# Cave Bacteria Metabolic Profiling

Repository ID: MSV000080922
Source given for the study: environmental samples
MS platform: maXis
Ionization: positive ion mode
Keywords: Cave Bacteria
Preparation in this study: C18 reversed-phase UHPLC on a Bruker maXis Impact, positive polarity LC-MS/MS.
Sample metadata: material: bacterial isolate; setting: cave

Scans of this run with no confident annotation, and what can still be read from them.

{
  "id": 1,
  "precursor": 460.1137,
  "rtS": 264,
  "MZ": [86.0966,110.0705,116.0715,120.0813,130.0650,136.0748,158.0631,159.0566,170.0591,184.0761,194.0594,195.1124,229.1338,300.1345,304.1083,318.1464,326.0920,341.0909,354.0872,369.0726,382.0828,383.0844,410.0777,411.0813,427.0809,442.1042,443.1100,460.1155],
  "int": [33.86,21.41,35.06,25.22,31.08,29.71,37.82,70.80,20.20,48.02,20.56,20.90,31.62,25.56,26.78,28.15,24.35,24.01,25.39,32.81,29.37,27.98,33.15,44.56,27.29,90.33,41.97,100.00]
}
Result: Mass differences fit H2O to 442.1042. Fragments with one fitting formula: 116.0715 C5H10NO2+, 86.0966 C5H12N+. Ranked ion formulas (unconfirmed): C15H28NO11P2+ 0.13; C21H22N3O7S+ 0.09.

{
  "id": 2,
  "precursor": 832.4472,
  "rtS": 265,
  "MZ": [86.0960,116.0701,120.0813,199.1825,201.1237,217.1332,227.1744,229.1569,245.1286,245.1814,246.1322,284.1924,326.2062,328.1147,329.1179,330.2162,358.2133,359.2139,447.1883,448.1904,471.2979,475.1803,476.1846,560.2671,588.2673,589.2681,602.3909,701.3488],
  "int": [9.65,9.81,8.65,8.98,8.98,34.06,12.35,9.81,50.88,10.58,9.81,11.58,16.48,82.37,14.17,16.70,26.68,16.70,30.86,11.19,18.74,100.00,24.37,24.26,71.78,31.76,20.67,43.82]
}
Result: Fragments with one fitting formula: 116.0701 C5H10NO2+, 86.0960 C5H12N+.

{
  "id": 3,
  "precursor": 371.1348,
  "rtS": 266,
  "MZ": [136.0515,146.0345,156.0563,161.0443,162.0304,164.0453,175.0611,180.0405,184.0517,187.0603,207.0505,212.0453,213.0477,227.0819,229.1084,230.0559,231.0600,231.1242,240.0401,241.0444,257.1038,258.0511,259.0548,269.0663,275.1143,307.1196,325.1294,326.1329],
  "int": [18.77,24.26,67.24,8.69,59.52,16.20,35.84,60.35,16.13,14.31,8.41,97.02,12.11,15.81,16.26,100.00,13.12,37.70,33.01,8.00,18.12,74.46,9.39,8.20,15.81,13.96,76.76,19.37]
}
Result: Mass differences fit CH2O2 to 325.1294, CH2O2 + H2O to 307.1196. Ranked ion formulas (unconfirmed): C18H19N4O5+ 0.33.

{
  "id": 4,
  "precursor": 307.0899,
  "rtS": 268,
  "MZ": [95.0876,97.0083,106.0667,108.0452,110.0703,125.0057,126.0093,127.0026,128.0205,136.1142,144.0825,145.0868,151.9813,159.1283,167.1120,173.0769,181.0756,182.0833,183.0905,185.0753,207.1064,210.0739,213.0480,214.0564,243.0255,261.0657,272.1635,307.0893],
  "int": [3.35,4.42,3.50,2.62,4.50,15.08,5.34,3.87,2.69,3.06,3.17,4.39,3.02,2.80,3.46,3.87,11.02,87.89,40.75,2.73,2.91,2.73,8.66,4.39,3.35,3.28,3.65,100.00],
  "label": ["","","","","","C6H5OS+","","","","","","","","","","","C12H9N2+","","C12H11N2+","","","","C12H9N2S+","","","","","C18H15N2OS+ (precursor)"]
}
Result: Ion formula probably C18H15N2OS+.

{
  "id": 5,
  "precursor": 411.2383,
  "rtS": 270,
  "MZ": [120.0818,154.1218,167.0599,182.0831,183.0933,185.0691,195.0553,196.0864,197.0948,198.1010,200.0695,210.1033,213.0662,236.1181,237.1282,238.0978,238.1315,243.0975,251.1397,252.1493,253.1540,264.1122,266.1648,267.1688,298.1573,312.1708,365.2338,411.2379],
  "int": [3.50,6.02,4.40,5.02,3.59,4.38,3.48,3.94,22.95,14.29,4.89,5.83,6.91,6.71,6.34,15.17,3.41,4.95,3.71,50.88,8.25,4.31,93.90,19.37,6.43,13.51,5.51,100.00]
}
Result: Ranked ion formulas (unconfirmed): C23H31N4O3+ 0.40.

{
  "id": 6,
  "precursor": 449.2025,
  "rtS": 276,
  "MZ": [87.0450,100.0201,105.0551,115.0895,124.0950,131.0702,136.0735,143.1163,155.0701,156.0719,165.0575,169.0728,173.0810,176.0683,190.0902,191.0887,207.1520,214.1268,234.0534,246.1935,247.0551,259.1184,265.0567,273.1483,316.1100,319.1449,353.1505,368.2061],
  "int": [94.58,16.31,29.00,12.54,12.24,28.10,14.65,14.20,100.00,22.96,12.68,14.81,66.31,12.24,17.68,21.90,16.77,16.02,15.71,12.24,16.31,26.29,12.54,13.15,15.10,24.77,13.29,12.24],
  "label": ["C4H7O2+","","C4H9O3+","","","C6H11O3+","","","C8H11O3+","","","C5H13O6+","C8H13O4+","","","","","","","","","C12H19O6+","C9H13O9+","C17H21O3+","","","",""]
}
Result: Ion formula probably C20H33O11+. A better scan would help confirm this.
Candidates for C20H32O11 [M+H]+, with the chance of each: CC(O)CC(=O)OC(C)CC(=O)OC(C)CC(=O)OC(C)CC(=O)OC(C)CC(=O)O (0.30) | CCC(O)C(=O)OC(CC)C(=O)OC(CC)C(=O)OC(CC)C(=O)OC(CC)C(=O)O (0.08) | none of these (0.62)

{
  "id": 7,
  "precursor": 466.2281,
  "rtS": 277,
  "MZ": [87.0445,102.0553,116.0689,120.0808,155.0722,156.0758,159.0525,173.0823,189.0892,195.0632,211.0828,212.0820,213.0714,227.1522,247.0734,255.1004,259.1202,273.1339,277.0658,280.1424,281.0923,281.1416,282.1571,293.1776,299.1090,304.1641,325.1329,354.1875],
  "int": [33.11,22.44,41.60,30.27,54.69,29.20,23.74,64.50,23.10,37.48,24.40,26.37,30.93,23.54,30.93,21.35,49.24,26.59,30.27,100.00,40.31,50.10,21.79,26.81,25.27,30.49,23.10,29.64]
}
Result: Fragments with one fitting formula: 116.0689 C5H10NO2+, 102.0553 C4H8NO2+, 87.0445 C4H7O2+.

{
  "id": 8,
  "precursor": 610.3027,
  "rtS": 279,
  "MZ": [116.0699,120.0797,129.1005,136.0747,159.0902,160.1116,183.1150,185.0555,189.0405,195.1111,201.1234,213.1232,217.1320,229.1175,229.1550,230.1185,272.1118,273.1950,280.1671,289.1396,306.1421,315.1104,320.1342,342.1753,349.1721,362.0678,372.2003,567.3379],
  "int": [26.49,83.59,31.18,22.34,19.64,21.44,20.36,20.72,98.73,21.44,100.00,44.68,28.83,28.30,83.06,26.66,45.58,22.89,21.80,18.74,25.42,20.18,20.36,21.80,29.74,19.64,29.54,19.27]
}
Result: Fragments with one fitting formula: 116.0699 C5H10NO2+.
